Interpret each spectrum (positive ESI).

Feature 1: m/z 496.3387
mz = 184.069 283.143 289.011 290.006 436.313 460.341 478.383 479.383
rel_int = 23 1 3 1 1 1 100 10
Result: Best ion formula, uncertain: C24H51NO7P+. May be an in-source fragment. Some main peaks are unassigned, so the spectrum may be mixed. Observed at 7.8 min.

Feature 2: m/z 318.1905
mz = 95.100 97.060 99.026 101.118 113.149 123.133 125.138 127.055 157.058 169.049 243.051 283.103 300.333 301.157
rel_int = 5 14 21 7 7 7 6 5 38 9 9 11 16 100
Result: The ion is C15H28NO6+. A better scan would help confirm this. Some main peaks are unassigned, so the spectrum may be mixed. Observed at 7.9 min.

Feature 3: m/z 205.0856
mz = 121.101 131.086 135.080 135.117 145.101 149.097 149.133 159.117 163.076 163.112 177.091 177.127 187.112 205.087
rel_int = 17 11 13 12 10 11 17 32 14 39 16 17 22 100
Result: Best ion formula, uncertain: C12H13O3+. A better scan would help confirm this. Observed at 7.9 min.

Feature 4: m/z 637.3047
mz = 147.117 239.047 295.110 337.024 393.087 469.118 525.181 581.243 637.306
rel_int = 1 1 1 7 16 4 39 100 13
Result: Best ion formula, uncertain: C33H51O8P2+. This ion alone may not settle the call. Observed at 8.0 min.
Annotated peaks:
  337.024 = C11H15O8P2+
  393.087 = C15H23O8P2+
  469.118 = C21H27O8P2+
  525.181 = C25H35O8P2+
  581.243 = C29H43O8P2+
  637.306 = precursor

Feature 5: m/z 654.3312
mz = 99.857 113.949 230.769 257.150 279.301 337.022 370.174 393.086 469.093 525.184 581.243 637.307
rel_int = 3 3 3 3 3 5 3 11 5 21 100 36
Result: Best ion formula, uncertain: C33H54NO8P2+. Observed at 8.0 min.
Candidates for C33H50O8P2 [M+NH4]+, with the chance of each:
  CC(C)(C)c1ccc(OP2(=O)OCC3(CO2)COP(=O)(Oc2ccc(C(C)(C)C)cc2C(C)(C)C)OC3)c(C(C)(C)C)c1 33%
  none of these 67%
Annotated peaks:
  337.022 = C11H15O8P2+
  393.086 = C15H23O8P2+
  581.243 = C29H43O8P2+
  637.307 = C33H51O8P2+

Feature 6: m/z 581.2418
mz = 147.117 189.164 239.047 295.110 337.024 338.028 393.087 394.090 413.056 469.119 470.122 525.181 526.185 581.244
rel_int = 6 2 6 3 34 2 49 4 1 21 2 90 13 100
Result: Precursor loses C4H8 to 525.181. Fragments with one fitting formula: 147.117 C11H15+. Observed at 8.0 min.

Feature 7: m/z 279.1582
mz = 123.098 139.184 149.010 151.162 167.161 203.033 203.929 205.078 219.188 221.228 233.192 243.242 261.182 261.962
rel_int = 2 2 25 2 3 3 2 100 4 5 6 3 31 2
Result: Best ion formula, uncertain: C16H23O4+. A better scan would help confirm this. Some main peaks are unassigned, so the spectrum may be mixed. Observed at 8.1 min.

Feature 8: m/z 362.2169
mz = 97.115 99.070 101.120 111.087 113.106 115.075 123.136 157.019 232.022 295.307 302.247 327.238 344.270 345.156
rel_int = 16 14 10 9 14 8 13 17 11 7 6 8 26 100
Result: The ion is C17H32NO7+. A better scan would help confirm this. Some main peaks are unassigned, so the spectrum may be mixed. Observed at 8.2 min.

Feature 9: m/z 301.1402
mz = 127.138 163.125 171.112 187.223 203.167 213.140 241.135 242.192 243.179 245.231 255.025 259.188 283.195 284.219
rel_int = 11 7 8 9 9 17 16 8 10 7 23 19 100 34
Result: Best ion formula, uncertain: C16H22NaO4+. Some main peaks are unassigned, so the spectrum may be mixed. Observed at 8.3 min.

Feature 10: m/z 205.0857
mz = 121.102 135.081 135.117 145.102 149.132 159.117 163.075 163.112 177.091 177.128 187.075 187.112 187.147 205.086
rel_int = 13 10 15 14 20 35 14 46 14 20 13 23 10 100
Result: Best ion formula, uncertain: C12H13O3+. A better scan would help confirm this. Observed at 8.3 min.

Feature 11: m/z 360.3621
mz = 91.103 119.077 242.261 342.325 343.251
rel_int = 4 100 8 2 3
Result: Best ion formula, uncertain: C25H46N+. A better scan would help confirm this. Some main peaks are unassigned, so the spectrum may be mixed. Observed at 8.3 min.

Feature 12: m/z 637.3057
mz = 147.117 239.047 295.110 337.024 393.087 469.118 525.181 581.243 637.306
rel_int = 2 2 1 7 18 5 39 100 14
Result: Precursor loses C4H8 to 581.243. Ranked ion formulas (unconfirmed): C29H49O15+ (score 0.87, explains 92%). Top candidate: [M+H]+ of C29H48O15. Under C29H49O15+: main product ions: 581.243 C25H41O15+, 525.181 C21H33O15+, 469.118 C17H25O15+, 393.087 C11H21O15+, 337.024 C7H13O15+. Observed at 8.4 min.

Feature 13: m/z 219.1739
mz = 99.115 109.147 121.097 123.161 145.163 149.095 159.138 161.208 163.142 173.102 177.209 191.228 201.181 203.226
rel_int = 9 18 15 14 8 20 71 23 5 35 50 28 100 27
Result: No annotation. Observed at 8.4 min.

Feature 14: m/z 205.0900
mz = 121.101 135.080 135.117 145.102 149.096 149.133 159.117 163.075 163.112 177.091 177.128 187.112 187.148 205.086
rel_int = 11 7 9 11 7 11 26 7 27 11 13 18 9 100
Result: Fragments with one fitting formula: 159.117 C12H15+. Observed at 8.5 min.

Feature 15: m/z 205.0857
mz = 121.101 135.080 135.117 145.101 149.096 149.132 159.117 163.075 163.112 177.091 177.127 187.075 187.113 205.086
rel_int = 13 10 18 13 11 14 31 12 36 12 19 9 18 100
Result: Best ion formula, uncertain: C12H13O3+. A better scan would help confirm this. Observed at 8.6 min.

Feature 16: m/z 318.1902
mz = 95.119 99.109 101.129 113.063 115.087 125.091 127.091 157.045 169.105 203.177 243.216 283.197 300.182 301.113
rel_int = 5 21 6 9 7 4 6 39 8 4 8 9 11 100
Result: The ion is C15H28NO6+. A better scan would help confirm this. Some main peaks are unassigned, so the spectrum may be mixed. Observed at 8.7 min.

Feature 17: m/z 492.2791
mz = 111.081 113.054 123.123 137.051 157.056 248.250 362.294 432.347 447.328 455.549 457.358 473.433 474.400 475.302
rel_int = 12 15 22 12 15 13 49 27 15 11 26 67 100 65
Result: The ion is C23H42NO10+. A better scan would help confirm this. Some main peaks are unassigned, so the spectrum may be mixed. Observed at 8.7 min.

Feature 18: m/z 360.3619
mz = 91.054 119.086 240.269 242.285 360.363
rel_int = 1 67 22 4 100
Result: Tentatively (4-ethylphenyl)methyl-dimethyl-tetradecylazanium, CCCCCCCCCCCCCC[N+](C)(C)Cc1ccc(CC)cc1 or a related isomer (C25H46N, [M]+). Observed at 8.7 min.
Candidates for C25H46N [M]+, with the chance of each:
  (4-ethylphenyl)methyl-dimethyl-tetradecylazanium, CCCCCCCCCCCCCC[N+](C)(C)Cc1ccc(CC)cc1 62%
  none of these 38%
Annotated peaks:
  119.086 = C9H11+
  240.269 = C16H34N+
  242.285 = C16H36N+
  360.363 = precursor

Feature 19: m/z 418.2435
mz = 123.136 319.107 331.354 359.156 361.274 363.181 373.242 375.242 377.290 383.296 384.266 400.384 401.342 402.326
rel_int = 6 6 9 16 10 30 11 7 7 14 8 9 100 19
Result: Best ion formula, uncertain: C20H36NO8+. A better scan would help confirm this. Some main peaks are unassigned, so the spectrum may be mixed. Observed at 8.7 min.

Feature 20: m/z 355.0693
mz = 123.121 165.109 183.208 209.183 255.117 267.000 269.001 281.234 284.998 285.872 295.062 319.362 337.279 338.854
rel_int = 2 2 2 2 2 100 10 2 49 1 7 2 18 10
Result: Likely siloxane background ion. A better scan would help confirm this. Observed at 8.8 min.

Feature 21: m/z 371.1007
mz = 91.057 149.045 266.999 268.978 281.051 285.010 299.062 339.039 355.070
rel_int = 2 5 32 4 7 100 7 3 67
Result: Likely siloxane background ion. A better scan would help confirm this. Observed at 8.8 min.

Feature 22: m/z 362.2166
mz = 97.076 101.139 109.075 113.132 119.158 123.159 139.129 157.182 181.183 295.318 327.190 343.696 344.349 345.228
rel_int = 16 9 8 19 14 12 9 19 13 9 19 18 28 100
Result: Fragments with one fitting formula: 113.132 C8H17+, 97.076 C5H9N2+. Observed at 9.1 min.

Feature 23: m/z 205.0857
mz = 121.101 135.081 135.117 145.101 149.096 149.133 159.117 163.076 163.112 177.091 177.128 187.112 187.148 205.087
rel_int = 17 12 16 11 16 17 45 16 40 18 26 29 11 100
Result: Best ion formula, uncertain: C12H13O3+. A better scan would help confirm this. Observed at 9.1 min.

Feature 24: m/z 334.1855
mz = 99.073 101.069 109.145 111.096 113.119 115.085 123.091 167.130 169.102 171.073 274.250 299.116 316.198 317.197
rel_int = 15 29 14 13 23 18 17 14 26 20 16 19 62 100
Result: The ion is C15H28NO7+. A better scan would help confirm this. Some main peaks are unassigned, so the spectrum may be mixed. Observed at 9.1 min.

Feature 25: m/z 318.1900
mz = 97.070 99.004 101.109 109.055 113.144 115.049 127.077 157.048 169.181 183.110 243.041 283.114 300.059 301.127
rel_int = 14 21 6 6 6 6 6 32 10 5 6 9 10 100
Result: The ion is C15H28NO6+. A better scan would help confirm this. Some main peaks are unassigned, so the spectrum may be mixed. Observed at 9.1 min.

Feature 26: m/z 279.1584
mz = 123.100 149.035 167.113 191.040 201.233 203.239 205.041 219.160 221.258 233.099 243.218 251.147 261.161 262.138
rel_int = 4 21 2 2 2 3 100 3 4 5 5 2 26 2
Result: The ion is C16H23O4+. A better scan would help confirm this. Some main peaks are unassigned, so the spectrum may be mixed. Observed at 9.3 min.

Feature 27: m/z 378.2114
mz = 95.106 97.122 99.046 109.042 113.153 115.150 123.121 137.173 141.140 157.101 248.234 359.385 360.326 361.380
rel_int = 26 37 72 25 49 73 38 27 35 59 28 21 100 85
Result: Fragments with one fitting formula: 157.101 C12H13+. Observed at 9.3 min.

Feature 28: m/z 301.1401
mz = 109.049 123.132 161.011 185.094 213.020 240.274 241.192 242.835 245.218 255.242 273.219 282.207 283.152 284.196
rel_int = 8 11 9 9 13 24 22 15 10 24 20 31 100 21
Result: Best ion formula, uncertain: C16H22NaO4+. Some main peaks are unassigned, so the spectrum may be mixed. Observed at 9.4 min.

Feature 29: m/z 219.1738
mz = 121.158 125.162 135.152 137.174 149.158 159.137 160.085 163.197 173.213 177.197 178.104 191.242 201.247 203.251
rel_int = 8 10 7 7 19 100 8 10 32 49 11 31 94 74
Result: Best ion formula, uncertain: C15H23O+. A better scan would help confirm this. Some main peaks are unassigned, so the spectrum may be mixed. Observed at 9.4 min.

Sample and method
Sample origin: Homo sapiens
Acquired on: LTQ Orbitrap Velos
Study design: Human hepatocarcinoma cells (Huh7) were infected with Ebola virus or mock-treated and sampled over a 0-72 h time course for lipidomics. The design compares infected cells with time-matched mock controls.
Treatment: mock infection (no virus)
Method: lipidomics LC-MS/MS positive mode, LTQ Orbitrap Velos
Extract: chloroform/methanol lipid phase (MPLEx)
Time: 0 h
Material: hepatocarcinoma cell line cells
Data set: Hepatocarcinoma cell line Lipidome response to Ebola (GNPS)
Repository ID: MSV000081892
